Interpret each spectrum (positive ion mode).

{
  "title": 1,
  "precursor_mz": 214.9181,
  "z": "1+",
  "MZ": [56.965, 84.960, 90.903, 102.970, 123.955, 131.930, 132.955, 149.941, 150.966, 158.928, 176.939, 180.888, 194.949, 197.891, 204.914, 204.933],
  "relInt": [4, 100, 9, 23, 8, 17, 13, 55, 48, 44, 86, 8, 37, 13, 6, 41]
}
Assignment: Likely inorganic or metal-containing ion. Estimated probability 0.80. RT 719 s.

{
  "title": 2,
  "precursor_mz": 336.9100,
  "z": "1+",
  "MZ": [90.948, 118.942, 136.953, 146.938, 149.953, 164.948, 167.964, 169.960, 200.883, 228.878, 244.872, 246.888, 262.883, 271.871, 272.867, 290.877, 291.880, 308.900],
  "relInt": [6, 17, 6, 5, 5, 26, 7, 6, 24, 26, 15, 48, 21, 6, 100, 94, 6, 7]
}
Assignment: Likely inorganic or metal-containing ion. Estimated probability 0.80. RT 714 s.

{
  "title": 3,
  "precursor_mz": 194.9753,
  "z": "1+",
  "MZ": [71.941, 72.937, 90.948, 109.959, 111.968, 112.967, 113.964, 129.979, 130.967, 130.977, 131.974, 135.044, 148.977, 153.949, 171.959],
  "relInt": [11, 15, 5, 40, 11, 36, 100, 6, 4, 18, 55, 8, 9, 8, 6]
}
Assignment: Likely inorganic or metal-containing ion. Estimated probability 0.80. RT 713 s.

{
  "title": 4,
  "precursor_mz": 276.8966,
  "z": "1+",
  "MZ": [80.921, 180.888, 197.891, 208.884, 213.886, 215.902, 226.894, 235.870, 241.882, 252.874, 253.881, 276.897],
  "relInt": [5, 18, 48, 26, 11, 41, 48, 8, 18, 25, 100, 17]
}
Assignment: Likely inorganic or metal-containing ion. Estimated probability 0.80. RT 748 s.

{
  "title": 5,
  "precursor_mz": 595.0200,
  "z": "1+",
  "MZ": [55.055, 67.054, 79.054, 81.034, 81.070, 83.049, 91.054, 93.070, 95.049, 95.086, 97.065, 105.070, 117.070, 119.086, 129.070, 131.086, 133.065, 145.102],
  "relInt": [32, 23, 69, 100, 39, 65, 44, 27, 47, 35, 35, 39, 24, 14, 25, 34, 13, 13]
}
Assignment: Low-mass fragments fit 145.102 C11H13+, 131.086 C10H11+, 129.070 C10H9+, 119.086 C9H11+, 117.070 C9H9+, 105.070 C8H9+, 95.086 C7H11+, 93.070 C7H9+, 91.054 C7H7+, 81.070 C6H9+, 79.054 C6H7+, 67.054 C5H7+, 55.055 C4H7+. Commonly read as 91.054 (benzyl or tropylium), though other structures fit. Ranked ion formulas (unconfirmed): C23H15O19+ 0.30. RT 717 s.

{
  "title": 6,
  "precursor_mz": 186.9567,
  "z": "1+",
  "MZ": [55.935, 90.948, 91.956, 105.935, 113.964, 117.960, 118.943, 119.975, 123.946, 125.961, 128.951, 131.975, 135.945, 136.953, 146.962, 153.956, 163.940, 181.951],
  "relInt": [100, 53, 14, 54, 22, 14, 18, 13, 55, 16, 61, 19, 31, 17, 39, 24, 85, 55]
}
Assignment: Likely inorganic or metal-containing ion. Estimated probability 0.80. RT 717 s.

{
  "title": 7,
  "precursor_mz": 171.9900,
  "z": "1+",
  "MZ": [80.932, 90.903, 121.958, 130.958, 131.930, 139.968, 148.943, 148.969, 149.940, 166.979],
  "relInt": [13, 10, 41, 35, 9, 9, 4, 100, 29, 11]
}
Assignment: Likely inorganic or metal-containing ion. Estimated probability 0.80. RT 714 s.

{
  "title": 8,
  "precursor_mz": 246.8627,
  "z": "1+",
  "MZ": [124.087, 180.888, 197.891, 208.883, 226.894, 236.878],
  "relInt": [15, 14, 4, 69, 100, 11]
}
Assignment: Likely inorganic or metal-containing ion. Estimated probability 0.80. RT 719 s.

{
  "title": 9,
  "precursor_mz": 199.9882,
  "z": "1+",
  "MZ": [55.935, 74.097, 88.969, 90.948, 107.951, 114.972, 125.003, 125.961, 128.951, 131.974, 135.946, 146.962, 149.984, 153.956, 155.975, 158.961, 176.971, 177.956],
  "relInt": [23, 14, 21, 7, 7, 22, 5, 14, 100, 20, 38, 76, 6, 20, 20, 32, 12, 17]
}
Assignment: Likely inorganic or metal-containing ion. Estimated probability 0.80. RT 729 s.

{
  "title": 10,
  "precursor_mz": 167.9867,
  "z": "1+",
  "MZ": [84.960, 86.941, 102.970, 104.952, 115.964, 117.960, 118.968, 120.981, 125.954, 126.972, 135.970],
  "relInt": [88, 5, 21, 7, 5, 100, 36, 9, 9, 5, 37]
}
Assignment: Likely inorganic or metal-containing ion. Estimated probability 0.80. RT 716 s.

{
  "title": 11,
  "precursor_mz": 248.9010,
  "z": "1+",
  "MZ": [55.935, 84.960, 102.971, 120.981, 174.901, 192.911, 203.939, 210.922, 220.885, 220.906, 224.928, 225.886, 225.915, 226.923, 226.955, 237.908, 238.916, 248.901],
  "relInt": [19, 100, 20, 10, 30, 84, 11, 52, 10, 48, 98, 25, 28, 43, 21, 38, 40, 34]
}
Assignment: Likely inorganic or metal-containing ion. Estimated probability 0.80. RT 728 s.

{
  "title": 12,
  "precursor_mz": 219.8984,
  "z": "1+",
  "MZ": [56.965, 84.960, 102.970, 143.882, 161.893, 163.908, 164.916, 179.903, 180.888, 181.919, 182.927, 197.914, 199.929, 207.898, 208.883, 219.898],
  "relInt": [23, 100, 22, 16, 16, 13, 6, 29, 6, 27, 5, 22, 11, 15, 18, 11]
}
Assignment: Likely inorganic or metal-containing ion. Estimated probability 0.80. RT 724 s.

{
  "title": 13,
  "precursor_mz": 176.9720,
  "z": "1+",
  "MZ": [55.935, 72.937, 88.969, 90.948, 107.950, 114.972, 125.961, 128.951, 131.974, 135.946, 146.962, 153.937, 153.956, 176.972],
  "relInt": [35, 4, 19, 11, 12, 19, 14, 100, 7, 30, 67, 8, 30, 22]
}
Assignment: Likely inorganic or metal-containing ion. Estimated probability 0.80. RT 733 s.

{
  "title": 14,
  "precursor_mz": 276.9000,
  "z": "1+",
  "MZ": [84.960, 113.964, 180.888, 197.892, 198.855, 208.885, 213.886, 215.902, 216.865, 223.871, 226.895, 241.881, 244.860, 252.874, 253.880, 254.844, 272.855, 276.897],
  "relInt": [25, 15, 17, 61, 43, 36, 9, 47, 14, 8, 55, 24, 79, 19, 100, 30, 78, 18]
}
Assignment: Likely inorganic or metal-containing ion. Estimated probability 0.80. RT 718 s.

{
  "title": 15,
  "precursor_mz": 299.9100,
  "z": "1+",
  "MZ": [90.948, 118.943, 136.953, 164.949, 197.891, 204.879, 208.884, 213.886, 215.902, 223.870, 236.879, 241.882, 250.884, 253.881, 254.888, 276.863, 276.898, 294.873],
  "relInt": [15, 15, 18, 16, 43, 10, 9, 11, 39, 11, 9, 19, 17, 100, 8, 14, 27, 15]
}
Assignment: Likely inorganic or metal-containing ion. Estimated probability 0.80. RT 716 s.

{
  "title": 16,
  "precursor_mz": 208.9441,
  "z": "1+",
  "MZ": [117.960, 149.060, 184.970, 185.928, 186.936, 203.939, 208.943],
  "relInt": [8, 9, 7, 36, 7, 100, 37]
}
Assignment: Likely inorganic or metal-containing ion. Estimated probability 0.80. RT 727 s.

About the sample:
Mass spectrometer: Q Exactive
Run details: run type: blank; method: C18 RP-UHPLC Q Exactive positive
Project: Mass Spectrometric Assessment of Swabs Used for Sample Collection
Keywords: Swab, metabolomics, GNPS, feces
